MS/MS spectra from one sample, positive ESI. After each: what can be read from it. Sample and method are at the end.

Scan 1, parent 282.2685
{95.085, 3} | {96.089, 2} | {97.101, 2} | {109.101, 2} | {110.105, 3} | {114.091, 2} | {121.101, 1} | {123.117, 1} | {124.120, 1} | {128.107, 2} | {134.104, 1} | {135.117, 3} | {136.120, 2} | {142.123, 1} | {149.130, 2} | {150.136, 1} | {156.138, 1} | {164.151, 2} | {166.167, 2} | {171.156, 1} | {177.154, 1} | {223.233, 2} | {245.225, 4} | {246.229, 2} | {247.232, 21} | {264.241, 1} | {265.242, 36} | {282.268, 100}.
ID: Losses from the precursor: NH3 to 265.242, H2O + NH3 to 247.232. RT = 21.7 min

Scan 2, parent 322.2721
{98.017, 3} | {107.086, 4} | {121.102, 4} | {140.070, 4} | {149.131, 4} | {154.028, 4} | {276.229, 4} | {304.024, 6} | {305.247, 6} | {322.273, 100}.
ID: Best ion formula, uncertain: C20H36NO2+. RT = 21.9 min

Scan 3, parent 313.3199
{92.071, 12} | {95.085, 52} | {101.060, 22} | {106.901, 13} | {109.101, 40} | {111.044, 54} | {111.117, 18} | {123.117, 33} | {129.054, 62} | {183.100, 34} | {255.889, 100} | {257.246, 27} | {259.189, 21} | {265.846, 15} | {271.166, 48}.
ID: Best ion formula, uncertain: C19H41N2O+. The call may need more than this one scan. RT = 21.9 min

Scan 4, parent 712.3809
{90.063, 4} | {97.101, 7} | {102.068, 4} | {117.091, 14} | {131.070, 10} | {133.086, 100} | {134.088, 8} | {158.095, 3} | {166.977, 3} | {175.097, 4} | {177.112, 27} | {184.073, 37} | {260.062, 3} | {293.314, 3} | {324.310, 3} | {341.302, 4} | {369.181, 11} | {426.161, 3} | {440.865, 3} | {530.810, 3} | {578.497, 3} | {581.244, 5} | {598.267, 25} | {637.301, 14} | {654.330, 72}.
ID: Fragments with one fitting formula: 117.091 C6H13O2+, 97.101 C7H13+. RT = 22.1 min

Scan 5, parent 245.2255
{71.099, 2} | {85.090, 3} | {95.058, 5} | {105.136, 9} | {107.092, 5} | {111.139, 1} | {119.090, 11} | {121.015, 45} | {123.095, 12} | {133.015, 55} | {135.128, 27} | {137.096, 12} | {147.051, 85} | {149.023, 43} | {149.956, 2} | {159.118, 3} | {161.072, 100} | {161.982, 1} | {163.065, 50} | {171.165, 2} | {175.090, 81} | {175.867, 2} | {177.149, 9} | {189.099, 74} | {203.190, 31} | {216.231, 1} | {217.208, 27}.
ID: Ion formula C18H29+; adduct and structure open. A better scan would help confirm this. Some main peaks are unassigned, so the spectrum may be mixed. RT = 22.8 min

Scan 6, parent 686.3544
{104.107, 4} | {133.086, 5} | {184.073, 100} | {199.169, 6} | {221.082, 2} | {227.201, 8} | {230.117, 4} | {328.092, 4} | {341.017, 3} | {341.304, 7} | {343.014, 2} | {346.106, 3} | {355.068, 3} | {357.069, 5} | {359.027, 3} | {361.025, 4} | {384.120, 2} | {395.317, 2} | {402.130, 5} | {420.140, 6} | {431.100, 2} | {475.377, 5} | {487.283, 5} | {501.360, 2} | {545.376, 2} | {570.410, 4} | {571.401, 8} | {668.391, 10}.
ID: Fragments with one fitting formula: 133.086 C6H13O3+. Tentative formulas, best first: C34H58NO9P2+ 0.09. RT = 23.1 min

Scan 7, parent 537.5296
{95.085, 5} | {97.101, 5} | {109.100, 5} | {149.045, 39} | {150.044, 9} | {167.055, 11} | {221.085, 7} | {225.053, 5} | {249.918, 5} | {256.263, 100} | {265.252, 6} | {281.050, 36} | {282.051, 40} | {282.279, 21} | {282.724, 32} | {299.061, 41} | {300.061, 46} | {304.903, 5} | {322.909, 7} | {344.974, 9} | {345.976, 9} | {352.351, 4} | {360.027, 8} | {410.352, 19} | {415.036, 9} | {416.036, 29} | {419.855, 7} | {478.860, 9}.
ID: Fragments with one fitting formula: 97.101 C7H13+, 95.085 C7H11+. RT = 23.2 min

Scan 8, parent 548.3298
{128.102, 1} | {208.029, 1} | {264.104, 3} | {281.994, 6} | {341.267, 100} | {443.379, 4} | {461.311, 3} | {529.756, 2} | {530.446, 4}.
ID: Tentative formulas, best first: C25H52NNaO8P+ 0.65. The first would be C25H52NO8P as [M+Na]+. RT = 23.4 min

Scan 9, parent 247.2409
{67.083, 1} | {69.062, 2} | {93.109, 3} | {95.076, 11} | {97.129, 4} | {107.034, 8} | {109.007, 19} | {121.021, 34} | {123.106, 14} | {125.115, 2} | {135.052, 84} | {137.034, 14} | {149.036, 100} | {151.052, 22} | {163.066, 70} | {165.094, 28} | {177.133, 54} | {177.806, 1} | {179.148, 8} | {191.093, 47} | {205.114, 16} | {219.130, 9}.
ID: Ion formula C18H31+; adduct and structure open. A better scan would help confirm this. Some main peaks are unassigned, so the spectrum may be mixed. RT = 23.9 min

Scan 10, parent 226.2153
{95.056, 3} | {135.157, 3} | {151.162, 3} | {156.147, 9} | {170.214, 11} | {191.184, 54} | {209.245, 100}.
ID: Ion formula C14H28NO+; adduct and structure open. A better scan would help confirm this. Some main peaks are unassigned, so the spectrum may be mixed. RT = 24.0 min

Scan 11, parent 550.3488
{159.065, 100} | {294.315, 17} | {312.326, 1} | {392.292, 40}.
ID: Tentatively CCCCCCCCCCCCC=COCC(COP(=O)(O)OCCNC(=O)CCCCC)OC(C)=O or a related isomer (C27H52NO8P, [M+H]+). Class: Glycerophospholipids. RT = 24.8 min.
Assigned peaks: 159.065 C7H11O4+ | 294.315 C20H40N+ | 392.292 C20H43NO4P+

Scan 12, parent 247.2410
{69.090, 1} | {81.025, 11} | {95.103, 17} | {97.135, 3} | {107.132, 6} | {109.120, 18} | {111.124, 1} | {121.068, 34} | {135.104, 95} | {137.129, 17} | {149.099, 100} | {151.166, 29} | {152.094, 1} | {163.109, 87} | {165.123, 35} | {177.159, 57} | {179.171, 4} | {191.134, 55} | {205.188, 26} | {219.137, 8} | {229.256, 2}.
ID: Ion formula C18H31+; adduct and structure open. A better scan would help confirm this. Some main peaks are unassigned, so the spectrum may be mixed. RT = 24.9 min

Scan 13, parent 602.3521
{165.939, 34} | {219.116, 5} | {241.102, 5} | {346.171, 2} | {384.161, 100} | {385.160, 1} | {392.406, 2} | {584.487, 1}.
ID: Ion formula C34H49N3NaO5+; adduct and structure open. A better scan would help confirm this. RT = 25.0 min

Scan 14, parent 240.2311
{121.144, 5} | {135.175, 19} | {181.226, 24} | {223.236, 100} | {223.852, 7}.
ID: Best ion formula, uncertain: C15H30NO+. Some main peaks are unassigned, so the spectrum may be mixed. RT = 25.2 min

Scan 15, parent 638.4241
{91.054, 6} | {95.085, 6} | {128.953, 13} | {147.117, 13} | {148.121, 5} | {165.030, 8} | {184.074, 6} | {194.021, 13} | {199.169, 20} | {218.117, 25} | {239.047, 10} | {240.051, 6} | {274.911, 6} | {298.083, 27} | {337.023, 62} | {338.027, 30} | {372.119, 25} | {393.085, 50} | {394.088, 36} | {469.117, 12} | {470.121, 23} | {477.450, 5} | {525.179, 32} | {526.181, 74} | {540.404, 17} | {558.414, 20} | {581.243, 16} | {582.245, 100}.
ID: Fragments with one fitting formula: 147.117 C11H15+, 95.085 C7H11+, 91.054 C7H7+. RT = 25.4 min

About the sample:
Species: Mus musculus
Acquired on: LTQ Orbitrap Velos
Study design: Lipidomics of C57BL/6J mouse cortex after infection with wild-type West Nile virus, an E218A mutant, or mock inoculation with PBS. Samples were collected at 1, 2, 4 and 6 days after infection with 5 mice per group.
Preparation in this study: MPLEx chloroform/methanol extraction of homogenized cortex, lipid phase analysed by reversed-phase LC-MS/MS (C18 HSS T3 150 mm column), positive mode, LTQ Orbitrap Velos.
This injection: method: LC-MS/MS lipidomics, positive mode, C18 150 mm; treatment: wild-type West Nile virus; strain: C57BL/6J; time: 1 days; material: brain cortex; extract: MPLEx chloroform/methanol, lipid phase
Project: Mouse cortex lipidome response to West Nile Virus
Keywords: omics, lipidomics, WNV
